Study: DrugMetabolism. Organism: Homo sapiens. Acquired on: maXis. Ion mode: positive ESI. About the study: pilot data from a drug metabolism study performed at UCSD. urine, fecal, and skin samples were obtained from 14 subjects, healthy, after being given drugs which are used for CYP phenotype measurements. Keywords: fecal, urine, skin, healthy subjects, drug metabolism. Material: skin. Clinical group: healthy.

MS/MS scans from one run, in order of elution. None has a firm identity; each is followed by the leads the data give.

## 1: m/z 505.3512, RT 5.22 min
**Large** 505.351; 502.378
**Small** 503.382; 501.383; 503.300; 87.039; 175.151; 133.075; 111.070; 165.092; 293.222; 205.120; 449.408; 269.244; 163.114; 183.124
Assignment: Tentative composition C28H50NaO6+. This ion alone may not settle the call.

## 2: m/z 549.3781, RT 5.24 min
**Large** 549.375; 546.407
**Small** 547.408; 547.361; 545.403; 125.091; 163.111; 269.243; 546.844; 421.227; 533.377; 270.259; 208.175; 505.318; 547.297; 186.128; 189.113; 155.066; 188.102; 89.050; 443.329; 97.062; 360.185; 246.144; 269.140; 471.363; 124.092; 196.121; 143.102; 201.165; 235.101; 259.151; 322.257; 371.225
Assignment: Tentative composition C32H53O7+. A better scan would help confirm this.

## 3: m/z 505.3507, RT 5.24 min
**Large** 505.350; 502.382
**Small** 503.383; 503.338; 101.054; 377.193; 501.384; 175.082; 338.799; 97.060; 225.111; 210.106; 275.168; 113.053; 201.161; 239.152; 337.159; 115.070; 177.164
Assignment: Tentative composition C28H50NaO6+. This ion alone may not settle the call.

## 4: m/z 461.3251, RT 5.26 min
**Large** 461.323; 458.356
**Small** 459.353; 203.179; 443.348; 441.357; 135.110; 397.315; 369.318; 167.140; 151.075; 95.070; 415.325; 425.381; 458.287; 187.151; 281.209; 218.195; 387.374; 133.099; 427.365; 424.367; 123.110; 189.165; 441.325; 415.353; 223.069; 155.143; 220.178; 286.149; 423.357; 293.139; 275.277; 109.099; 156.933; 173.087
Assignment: Tentative composition C28H45O5+. A better scan would help confirm this.

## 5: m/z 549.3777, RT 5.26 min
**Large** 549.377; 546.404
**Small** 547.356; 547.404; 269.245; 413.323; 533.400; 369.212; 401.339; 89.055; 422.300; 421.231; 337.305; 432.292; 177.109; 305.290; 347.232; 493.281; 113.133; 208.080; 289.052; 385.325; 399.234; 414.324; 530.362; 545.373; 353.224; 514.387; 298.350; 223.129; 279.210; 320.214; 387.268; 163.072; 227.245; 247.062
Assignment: Tentative composition C32H53O7+. A better scan would help confirm this.

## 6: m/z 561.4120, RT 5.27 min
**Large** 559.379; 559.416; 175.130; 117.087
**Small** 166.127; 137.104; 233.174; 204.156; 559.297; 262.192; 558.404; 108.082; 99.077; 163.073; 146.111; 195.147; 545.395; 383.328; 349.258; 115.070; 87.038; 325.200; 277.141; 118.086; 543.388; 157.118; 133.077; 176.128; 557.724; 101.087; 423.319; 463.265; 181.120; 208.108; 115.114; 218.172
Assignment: Tentative composition C34H57O6+. A better scan would help confirm this. Some main peaks are unassigned, so the spectrum may be mixed.

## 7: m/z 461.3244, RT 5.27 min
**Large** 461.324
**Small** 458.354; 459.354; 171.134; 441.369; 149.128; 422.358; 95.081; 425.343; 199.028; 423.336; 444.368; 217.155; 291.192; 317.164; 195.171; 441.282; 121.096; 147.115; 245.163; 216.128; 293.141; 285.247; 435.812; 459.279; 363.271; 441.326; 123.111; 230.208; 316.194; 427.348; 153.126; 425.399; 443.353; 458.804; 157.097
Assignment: Tentative composition C28H45O5+. A better scan would help confirm this.

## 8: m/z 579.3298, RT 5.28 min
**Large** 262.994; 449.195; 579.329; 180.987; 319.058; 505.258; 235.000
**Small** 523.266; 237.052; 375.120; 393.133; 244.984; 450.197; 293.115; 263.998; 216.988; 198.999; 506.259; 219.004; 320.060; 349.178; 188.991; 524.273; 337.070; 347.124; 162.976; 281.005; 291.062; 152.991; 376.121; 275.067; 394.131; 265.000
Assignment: Tentative composition C28H52O10P+. Estimated probability 0.67.
Peak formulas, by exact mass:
  180.987 C4H6O6P+
  198.999 C4H8O7P+
  216.988 C7H6O6P+
  219.004 C7H8O6P+
  244.984 C8H6O7P+
  337.070 C12H18O9P+
  349.178 C16H30O6P+
  393.133 C16H26O9P+ loss of C12H26O
  449.195 C20H34O9P+ loss of C8H18O
  505.258 C24H42O9P+ loss of C4H10O
  523.266 C24H44O10P+ loss of C4H8
  579.329 precursor

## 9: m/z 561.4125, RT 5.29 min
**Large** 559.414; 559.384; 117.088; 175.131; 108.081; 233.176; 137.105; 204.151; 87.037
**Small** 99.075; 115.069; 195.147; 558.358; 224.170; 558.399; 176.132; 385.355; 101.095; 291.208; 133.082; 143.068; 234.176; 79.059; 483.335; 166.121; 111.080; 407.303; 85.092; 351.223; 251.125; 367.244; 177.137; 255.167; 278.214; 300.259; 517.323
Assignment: Tentative composition C34H57O6+. A better scan would help confirm this. Some main peaks are unassigned, so the spectrum may be mixed.

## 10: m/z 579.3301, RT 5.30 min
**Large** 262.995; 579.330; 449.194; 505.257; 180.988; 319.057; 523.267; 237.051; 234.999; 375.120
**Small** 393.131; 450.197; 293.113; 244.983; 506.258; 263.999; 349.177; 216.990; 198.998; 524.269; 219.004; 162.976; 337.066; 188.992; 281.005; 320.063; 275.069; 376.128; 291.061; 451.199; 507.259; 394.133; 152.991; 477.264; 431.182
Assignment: Tentative composition C28H52O10P+. Estimated probability 0.67.
Peak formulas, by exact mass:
  180.988 C4H6O6P+
  188.992 C6H6O5P+
  198.998 C4H8O7P+
  216.990 C7H6O6P+
  219.004 C7H8O6P+
  237.051 C8H14O6P+
  244.983 C8H6O7P+
  337.066 C12H18O9P+
  349.177 C16H30O6P+
  393.131 C16H26O9P+ loss of C12H26O
  449.194 C20H34O9P+ loss of C8H18O
  505.257 C24H42O9P+ loss of C4H10O
  523.267 C24H44O10P+ loss of C4H8
  579.330 precursor

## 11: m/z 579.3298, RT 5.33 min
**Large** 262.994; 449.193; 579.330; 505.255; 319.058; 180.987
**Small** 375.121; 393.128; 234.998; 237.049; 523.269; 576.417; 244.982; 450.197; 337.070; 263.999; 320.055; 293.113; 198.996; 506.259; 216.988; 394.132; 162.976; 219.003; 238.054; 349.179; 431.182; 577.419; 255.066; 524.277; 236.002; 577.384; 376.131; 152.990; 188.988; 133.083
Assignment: Tentative composition C28H52O10P+. Estimated probability 0.67.
Peak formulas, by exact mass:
  180.987 C4H6O6P+
  216.988 C7H6O6P+
  219.003 C7H8O6P+
  234.998 C7H8O7P+
  237.049 C8H14O6P+
  244.982 C8H6O7P+
  255.066 C15H11O4+
  337.070 C12H18O9P+
  349.179 C16H30O6P+
  393.128 C16H26O9P+ loss of C12H26O
  449.193 C20H34O9P+ loss of C8H18O
  505.255 C24H42O9P+ loss of C4H10O
  523.269 C24H44O10P+ loss of C4H8
  579.330 precursor

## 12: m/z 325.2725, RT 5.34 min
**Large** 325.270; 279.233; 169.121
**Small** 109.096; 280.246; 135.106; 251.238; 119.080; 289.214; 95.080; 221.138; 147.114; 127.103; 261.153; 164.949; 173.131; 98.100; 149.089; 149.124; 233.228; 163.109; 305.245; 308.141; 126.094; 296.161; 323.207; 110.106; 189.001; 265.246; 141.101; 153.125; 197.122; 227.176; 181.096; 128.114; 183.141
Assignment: Tentative composition C20H37O3+.

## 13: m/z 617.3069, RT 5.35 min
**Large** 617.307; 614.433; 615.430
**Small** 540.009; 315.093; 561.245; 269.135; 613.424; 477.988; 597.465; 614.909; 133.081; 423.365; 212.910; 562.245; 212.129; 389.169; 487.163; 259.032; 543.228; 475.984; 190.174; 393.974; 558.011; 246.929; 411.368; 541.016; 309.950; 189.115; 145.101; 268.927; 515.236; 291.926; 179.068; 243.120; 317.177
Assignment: Precursor loses C4H8 to 561.245. By mass alone: 145.101 C11H13+.

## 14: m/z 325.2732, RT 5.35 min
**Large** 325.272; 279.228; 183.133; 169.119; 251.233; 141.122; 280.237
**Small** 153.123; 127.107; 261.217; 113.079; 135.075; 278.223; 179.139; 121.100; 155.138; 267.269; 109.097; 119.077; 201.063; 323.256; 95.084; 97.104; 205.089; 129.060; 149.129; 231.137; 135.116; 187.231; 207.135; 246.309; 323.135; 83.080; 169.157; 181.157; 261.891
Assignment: Ion formula C20H37O3+; adduct and structure open. A better scan would help confirm this.

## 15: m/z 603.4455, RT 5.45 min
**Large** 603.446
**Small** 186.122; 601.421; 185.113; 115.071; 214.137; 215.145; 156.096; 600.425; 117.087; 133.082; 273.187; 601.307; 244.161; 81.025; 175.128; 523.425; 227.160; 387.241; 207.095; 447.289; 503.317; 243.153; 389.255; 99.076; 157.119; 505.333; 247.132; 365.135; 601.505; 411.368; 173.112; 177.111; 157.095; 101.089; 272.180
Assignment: Ion formula C31H64NaO9+; adduct and structure open. This ion alone may not settle the call.

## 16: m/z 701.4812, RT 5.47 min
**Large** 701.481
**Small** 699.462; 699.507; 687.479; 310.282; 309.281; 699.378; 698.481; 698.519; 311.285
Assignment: Tentative composition C36H70NaO11+. A better scan would help confirm this.
